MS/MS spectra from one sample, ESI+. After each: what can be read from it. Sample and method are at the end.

Spectrum(title="S1", precursor=261.0865, z="1+", ms2=[(84.1103, 31), (100.1112, 54, "C6H14N+"), (131.1015, 348), (153.0466, 111), (155.1629, 46), (157.0954, 999, "C5H14N2NaO2+"), (174.0097, 330), (177.1559, 66), (181.1669, 53), (203.0157, 23), (217.1018, 32), (243.0735, 128)])
Interpretation: [M+Na]+ of C8H18N2O4S, probably 4-(2-Hydroxyethyl)-1-piperazineethanesulfonic acid, O=S(=O)(O)CCN1CCN(CCO)CC1. Likely class: Diazinanes. This scan alone may not settle the call. (p = 0.88). It comes off at 1.8 min.
Chance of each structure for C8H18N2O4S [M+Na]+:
  0.88 4-(2-Hydroxyethyl)-1-piperazineethanesulfonic acid, O=S(=O)(O)CCN1CCN(CCO)CC1
  0.12 other

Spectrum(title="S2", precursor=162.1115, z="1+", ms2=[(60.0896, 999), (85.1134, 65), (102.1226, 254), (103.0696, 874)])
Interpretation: Tentative composition C7H16NO3+. This scan alone may not settle the call. Some main peaks are unassigned, so the spectrum may be mixed. It comes off at 1.9 min.

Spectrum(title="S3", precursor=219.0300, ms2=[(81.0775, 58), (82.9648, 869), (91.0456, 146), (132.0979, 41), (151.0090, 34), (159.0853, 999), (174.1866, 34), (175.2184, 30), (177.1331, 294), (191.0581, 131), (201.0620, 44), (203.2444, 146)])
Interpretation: Reads as inorganic or metal-containing ion. This scan alone may not settle the call. (p = 0.78). It comes off at 1.9 min.

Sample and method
Sample origin: Homo sapiens
Acquired on: LTQ Orbitrap Velos (Thermo Scientific)
Material: maternal plasma
Project: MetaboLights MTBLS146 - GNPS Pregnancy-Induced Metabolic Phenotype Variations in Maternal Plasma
